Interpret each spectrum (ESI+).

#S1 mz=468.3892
89.0604|10000, 133.0863|4812, 177.1125|1451, 283.1757|8340 <C12H27O7+>, 284.1793|570
Interpretation: C24H54NO7+; most likely C24H50O7 as [M+NH4]+. No structure assigned. Class: Organooxygen compounds. Retention time: 98 s.
Ranked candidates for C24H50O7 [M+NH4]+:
  Hexaethylene glycol monododecyl ether, CCCCCCCCCCCCOCCOCCOCCOCCOCCOCCO, p=0.38
  CCCCCCCCCCC(C)OCCOCCOCCOCCOCCOCCO (in silico), p=0.05
  not listed, p=0.57

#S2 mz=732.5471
59.0612|402, 87.0448|1157 <C4H7O2+>, 89.0604|10000 <C4H9O2+>, 133.0863|5220 <C6H13O3+>, 177.1125|1742 <C8H17O4+>, 221.1394|410 <C10H21O5+>, 547.3333|3196 <C24H51O13+>, 548.3397|421, 732.5481|1826 <C36H78NO13+ precursor>
Interpretation: Tentatively CCCCCCCCCCCCOCCOCCOCCOCCOCCOCCOCCOCCOCCOCCOCCOCCO or a related isomer (C36H74O13, [M+NH4]+). Class: Organooxygen compounds. Retention time: 89 s.
Ranked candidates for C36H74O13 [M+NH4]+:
  CCCCCCCCCCCCOCCOCCOCCOCCOCCOCCOCCOCCOCCOCCOCCOCCO, p=0.57
  CCCCCCCCCCCCC(O)COCCOCCOCCOCCOCCOCCOCCOCCOCCOCCOCCO, p=0.03
  not listed, p=0.40

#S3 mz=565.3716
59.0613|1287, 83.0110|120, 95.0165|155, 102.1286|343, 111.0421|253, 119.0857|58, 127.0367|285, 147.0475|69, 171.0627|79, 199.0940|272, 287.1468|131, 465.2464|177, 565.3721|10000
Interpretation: Ion formula probably C30H54NaO8+. Retention time: 96 s.

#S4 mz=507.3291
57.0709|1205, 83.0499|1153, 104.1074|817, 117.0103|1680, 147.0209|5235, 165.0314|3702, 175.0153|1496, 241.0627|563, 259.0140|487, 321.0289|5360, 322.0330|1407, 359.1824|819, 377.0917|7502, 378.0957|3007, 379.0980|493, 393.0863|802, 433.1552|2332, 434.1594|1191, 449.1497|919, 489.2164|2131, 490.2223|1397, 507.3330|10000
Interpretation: The ion is C27H48NaO7+. This scan alone may not settle the call. Retention time: 99 s.

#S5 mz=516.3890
57.0708|1488 <C4H9+>, 71.0864|3311 <C5H11+>, 74.0973|585, 85.1019|3162 <C6H13+>, 87.0449|652 <C4H7O2+>, 89.0604|10000, 93.0706|891 <C7H9+>, 102.1284|550, 119.0860|526 <C9H11+>, 121.0652|6201 <C8H9O+>, 133.0863|4954, 147.0807|1382 <C10H11O+>, 165.0914|3237 <C10H13O2+>, 177.1125|1478, 209.1175|989 <C12H17O3+>, 261.2215|2068, 305.2480|2185, 359.2069|6187 <C18H31O7+>, 360.2104|634, 499.3639|7573 <C28H51O7+>, 500.3681|1150, 516.3904|1549 <C28H54NO7+ precursor>
Interpretation: Tentatively CCCCCCCCCCc1ccc(OCCOCCOCCOCCOCCOCCO)cc1 or a related isomer (C28H50O7, [M+NH4]+). Retention time: 95 s.
Ranked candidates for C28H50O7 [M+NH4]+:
  CCCCCCCCCCc1ccc(OCCOCCOCCOCCOCCOCCO)cc1, p=0.30
  CCCCCCCC(C)(C)c1ccc(OCCOCCOCCOCCOCCOCCO)cc1 (in silico), p=0.03
  not listed, p=0.67

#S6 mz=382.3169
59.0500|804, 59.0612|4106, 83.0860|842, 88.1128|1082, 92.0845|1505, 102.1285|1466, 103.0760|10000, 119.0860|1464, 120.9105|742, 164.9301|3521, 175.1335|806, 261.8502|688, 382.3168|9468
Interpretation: By mass alone: 119.0860 C9H11+, 103.0760 C5H11O2+, 102.1285 C6H16N+, 88.1128 C5H14N+, 83.0860 C6H11+. No confident formula. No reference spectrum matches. Retention time: 97 s.

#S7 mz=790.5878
87.0448|1251 <C4H7O2+>, 89.0604|10000 <C4H9O2+>, 133.0863|5010 <C6H13O3+>, 177.1125|1814 <C8H17O4+>, 591.3597|2786 <C26H55O14+>, 790.5894|1401 <C39H84NO14+ precursor>
Interpretation: C39H84NO14+; most likely C39H80O14 as [M+NH4]+. No structure assigned. Class: Organooxygen compounds. Retention time: 101 s.
Ranked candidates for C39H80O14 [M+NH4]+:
  CCCCCCCCCCCCCOCCOCCOCCOCCOCCOCCOCCOCCOCCOCCOCCOCCOCCO, p=0.30
  CCCCCCCCCCCC(C)OCCOCCOCCOCCOCCOCCOCCOCCOCCOCCOCCOCCOCCO (in silico), p=0.04
  CC(C)CCCCCCCCCCOCCOCCOCCOCCOCCOCCOCCOCCOCCOCCOCCOCCOCCO, p=0.04
  not listed, p=0.62

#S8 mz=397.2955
57.0708|2474 <C4H9+>, 59.0613|5576, 71.0864|5703 <C5H11+>, 85.1020|2646 <C6H13+>, 87.0449|794 <C4H7O2+>, 89.0605|7192, 91.0551|522 <C7H7+>, 93.0706|2029 <C7H9+>, 101.0968|599 <C6H13O+>, 103.0761|654 <C5H11O2+>, 119.0862|759 <C9H11+>, 121.0653|10000 <C8H9O+>, 122.0687|540, 133.0864|2435, 147.0807|865 <C10H11O+>, 165.0914|4250 <C10H13O2+>, 177.1126|656, 209.1178|1116 <C12H17O3+>, 271.1546|8389 <C14H23O5+>, 272.1581|721, 291.2323|585 <C19H31O2+>, 397.2947|454 <C23H41O5+ precursor>
Interpretation: Tentatively nonoxynol 4, CCCCCCCCCc1ccc(OCCOCCOCCOCCO)cc1 or a related isomer (C23H40O5, [M+H]+). Class: Phenol ethers. Retention time: 91 s.
Ranked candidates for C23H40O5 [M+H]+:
  CCCCCCC(C)(C)c1ccc(OCCOCCOCCOCCO)cc1, p=0.08
  nonoxynol 4, CCCCCCCCCc1ccc(OCCOCCOCCOCCO)cc1, p=0.07
  not listed, p=0.85

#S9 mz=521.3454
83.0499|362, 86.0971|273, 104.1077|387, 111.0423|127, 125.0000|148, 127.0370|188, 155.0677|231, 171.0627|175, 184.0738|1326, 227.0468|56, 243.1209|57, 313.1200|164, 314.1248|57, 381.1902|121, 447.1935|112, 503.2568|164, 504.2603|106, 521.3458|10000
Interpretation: By mass alone: 104.1077 C5H14NO+, 86.0971 C5H12N+, 83.0499 C5H7O+. No confident formula. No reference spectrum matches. Retention time: 97 s.

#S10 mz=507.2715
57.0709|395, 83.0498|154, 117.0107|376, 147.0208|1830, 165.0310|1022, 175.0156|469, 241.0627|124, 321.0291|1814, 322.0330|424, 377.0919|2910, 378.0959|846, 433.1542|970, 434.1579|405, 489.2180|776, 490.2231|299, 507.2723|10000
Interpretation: The ion is C29H40NaO6+. This ion alone may not settle the call. Retention time: 100 s.

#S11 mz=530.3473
57.0708|410 <C4H9+>, 69.0707|459 <C5H9+>, 85.0655|1113 <C5H9O+>, 91.0549|1278 <C7H7+>, 111.0810|724 <C7H11O+>, 119.0860|3784 <C9H11+>, 127.0757|671 <C7H11O2+>, 133.0657|532 <C9H9O+>, 133.1015|10000 <C10H13+>, 134.1050|405, 147.0809|406 <C10H11O+>, 149.0964|2473 <C10H13O+>, 153.0912|789 <C9H13O2+>, 171.1019|1674 <C9H15O3+>, 189.1125|1997 <C9H17O4+>, 337.2015|705 <C19H29O5+>, 485.2906|1163 <C29H41O6+>
Interpretation: C31H48NO6+; most likely C31H44O6 as [M+NH4]+. No structure assigned. Class: Benzene and substituted derivatives. This scan alone may not settle the call. Retention time: 98 s.

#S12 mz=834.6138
87.0448|1537 <C4H7O2+>, 89.0604|10000 <C4H9O2+>, 133.0863|4980 <C6H13O3+>, 177.1124|1647 <C8H17O4+>, 221.1380|546, 635.3849|2295, 834.6147|1649 <C41H88NO15+ precursor>
Interpretation: Tentatively CCCCCCCCCCCCCOCCOCCOCCOCCOCCOCCOCCOCCOCCOCCOCCOCCOCCOCCO or a related isomer (C41H84O15, [M+NH4]+). Retention time: 98 s.
Ranked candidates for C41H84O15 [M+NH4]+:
  CCCCCCCCCCCCCOCCOCCOCCOCCOCCOCCOCCOCCOCCOCCOCCOCCOCCOCCO, p=0.66
  not listed, p=0.34

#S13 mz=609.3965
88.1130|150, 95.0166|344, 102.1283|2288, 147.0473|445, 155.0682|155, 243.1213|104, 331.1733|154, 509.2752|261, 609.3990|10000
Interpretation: By mass alone: 102.1283 C6H16N+, 88.1130 C5H14N+. No confident formula. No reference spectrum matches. Retention time: 95 s.

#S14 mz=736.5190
57.0708|1196 <C4H9+>, 71.0864|2703 <C5H11+>, 85.1020|2279 <C6H13+>, 87.0448|2332 <C4H7O2+>, 89.0604|10000 <C4H9O2+>, 91.0550|474 <C7H7+>, 93.0707|410 <C7H9+>, 121.0653|1926 <C8H9O+>, 131.0708|792 <C6H11O3+>, 133.0863|5513 <C6H13O3+>, 135.0809|444 <C9H11O+>, 147.0809|1157 <C10H11O+>, 149.0968|457 <C10H13O+>, 165.0912|801 <C10H13O2+>, 175.0968|486 <C8H15O4+>, 177.1127|1636 <C8H17O4+>, 261.2216|2246 <C18H29O+>, 305.2479|2172 <C20H33O2+>, 349.2747|587 <C22H37O3+>, 719.4956|2163 <C38H71O12+>, 720.4981|455, 736.5217|3760 <C38H74NO12+ precursor>
Interpretation: Ion formula probably C38H74NO12+. This scan alone may not settle the call. Retention time: 87 s.

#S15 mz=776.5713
59.0613|886, 87.0448|1234 <C4H7O2+>, 89.0604|10000 <C4H9O2+>, 133.0863|5054 <C6H13O3+>, 177.1125|1798 <C8H17O4+>, 221.1385|520 <C10H21O5+>, 591.3594|2886 <C26H55O14+>, 776.5739|1619 <C38H82NO14+ precursor>
Interpretation: Ion formula probably C38H82NO14+. Class: Organooxygen compounds. Retention time: 88 s.
Ranked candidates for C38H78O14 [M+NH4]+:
  CCCCCCCCCCCCOCCOCCOCCOCCOCCOCCOCCOCCOCCOCCOCCOCCOCCO, p=0.42
  not listed, p=0.58

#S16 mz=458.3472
57.0708|1606 <C4H9+>, 71.0864|5083 <C5H11+>, 85.1019|622 <C6H13+>, 89.0604|8062, 93.0706|1083 <C7H9+>, 121.0653|7539 <C8H9O+>, 133.0863|4324, 147.0808|806 <C10H11O+>, 165.0914|3350 <C10H13O2+>, 177.1125|643, 209.1176|1277 <C12H17O3+>, 247.2062|1364 <C17H27O+>, 291.2325|1270, 315.1808|10000 <C16H27O6+>, 316.1840|880, 441.3221|6323 <C25H45O6+>, 442.3252|933, 458.3483|553 <C25H48NO6+ precursor>
Interpretation: Tentatively CCCCCCCCCc1ccc(OCCOCCOCCOCCOCCO)cc1 or a related isomer (C25H44O6, [M+NH4]+). Class: Benzene and substituted derivatives. Retention time: 87 s.
Ranked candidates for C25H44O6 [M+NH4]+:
  CCCCCCC(C)(C)c1ccc(OCCOCCOCCOCCOCCO)cc1, p=0.28
  CCCCCCCCCc1ccc(OCCOCCOCCOCCOCCO)cc1, p=0.14
  not listed, p=0.58

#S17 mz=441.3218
57.0708|2081 <C4H9+>, 59.0612|1072, 71.0863|6206 <C5H11+>, 85.1019|3245 <C6H13+>, 87.0447|634 <C4H7O2+>, 88.1128|856, 89.0604|10000, 91.0550|917 <C7H7+>, 93.0705|1783 <C7H9+>, 102.1283|1257, 121.0652|9160 <C8H9O+>, 133.0864|4836, 147.0807|1108 <C10H11O+>, 165.0914|4006 <C10H13O2+>, 177.1128|952, 209.1173|1996 <C12H17O3+>, 247.2058|1685 <C17H27O+>, 271.1546|1561 <C14H23O5+>, 291.2325|1794 <C19H31O2+>, 315.1808|6934 <C16H27O6+>, 316.1837|706, 441.3228|1279 <C25H45O6+ precursor>
Interpretation: Tentatively CCCCCCC(C)(C)c1ccc(OCCOCCOCCOCCOCCO)cc1 or a related isomer (C25H44O6, [M+H]+). Class: Benzene and substituted derivatives. Retention time: 90 s.
Ranked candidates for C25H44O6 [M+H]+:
  CCCCCCC(C)(C)c1ccc(OCCOCCOCCOCCOCCO)cc1, p=0.19
  CCCCCCCCCc1ccc(OCCOCCOCCOCCOCCO)cc1, p=0.13
  not listed, p=0.68

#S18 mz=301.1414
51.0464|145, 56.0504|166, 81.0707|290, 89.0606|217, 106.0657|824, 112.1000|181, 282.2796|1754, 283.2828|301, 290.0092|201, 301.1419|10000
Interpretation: Ion formula probably C16H22NaO4+. This scan alone may not settle the call. Retention time: 93 s.

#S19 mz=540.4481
59.0613|939, 89.0604|7026, 133.0864|4827, 177.1129|1348, 195.0425|726, 327.2020|10000 <C14H31O8+>, 328.2054|792, 425.1128|720, 481.1762|1107, 540.4483|9561 <C28H62NO8+ precursor>
Interpretation: Tentatively CCCCCCCCCCCCCCOCCOCCOCCOCCOCCOCCOCCO or a related isomer (C28H58O8, [M+NH4]+). Retention time: 97 s.
Ranked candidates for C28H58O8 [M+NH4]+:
  CCCCCCCCCCCCCCOCCOCCOCCOCCOCCOCCOCCO, p=0.59
  not listed, p=0.41

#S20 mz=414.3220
57.0708|1190 <C4H9+>, 71.0864|4050 <C5H11+>, 85.1019|959 <C6H13+>, 89.0604|4446, 91.0550|445 <C7H7+>, 93.0706|856 <C7H9+>, 119.0860|6421 <C9H11+>, 121.0652|5957 <C8H9O+>, 133.0864|1676, 165.0913|2817 <C10H13O2+>, 209.1177|661 <C12H17O3+>, 271.1544|10000 <C14H23O5+>, 272.1577|776, 397.2955|1890 <C23H41O5+>
Interpretation: Tentatively nonoxynol 4, CCCCCCCCCc1ccc(OCCOCCOCCOCCO)cc1 or a related isomer (C23H40O5, [M+NH4]+). Retention time: 90 s.
Ranked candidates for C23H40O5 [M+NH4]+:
  CCCCCCC(C)(C)c1ccc(OCCOCCOCCOCCO)cc1, p=0.30
  nonoxynol 4, CCCCCCCCCc1ccc(OCCOCCOCCOCCO)cc1, p=0.19
  not listed, p=0.51

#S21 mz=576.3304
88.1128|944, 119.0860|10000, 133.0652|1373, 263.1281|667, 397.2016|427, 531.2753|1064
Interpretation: Losses from the precursor: C2H7N to 531.2753. Ranked ion formulas (unconfirmed): C28H51NO9P+, score 0.60. The first would be C28H50NO9P as [M+H]+. Assuming C28H51NO9P+: assigned ions: 531.2753 C26H44O9P+, 397.2016 C17H34O8P+, 263.1281 C15H19O4+, 133.0652 C9H9O+, 119.0860 C9H11+, 88.1128 C5H14N+. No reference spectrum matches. Retention time: 99 s.

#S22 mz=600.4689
87.0448|601 <C4H7O2+>, 89.0605|10000 <C4H9O2+>, 133.0864|4939 <C6H13O3+>, 177.1125|1459 <C8H17O4+>, 415.2548|4775 <C18H39O10+>, 416.2581|445, 600.4697|1052 <C30H66NO10+ precursor>
Interpretation: Likely Polidocanol, CCCCCCCCCCCCOCCOCCOCCOCCOCCOCCOCCOCCOCCO or a close isomer (C30H62O10, [M+NH4]+). Class: Organooxygen compounds. Retention time: 91 s.
Ranked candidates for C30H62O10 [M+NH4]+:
  Polidocanol, CCCCCCCCCCCCOCCOCCOCCOCCOCCOCCOCCOCCOCCO, p=0.72
  not listed, p=0.28

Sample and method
Organism or sample type: Homo sapiens
Preparation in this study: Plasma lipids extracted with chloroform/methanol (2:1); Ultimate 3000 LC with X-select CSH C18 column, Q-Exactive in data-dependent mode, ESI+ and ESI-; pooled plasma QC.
Extract: chloroform/methanol (2:1)
Material: plasma
Method: positive mode (ESI+)
Study: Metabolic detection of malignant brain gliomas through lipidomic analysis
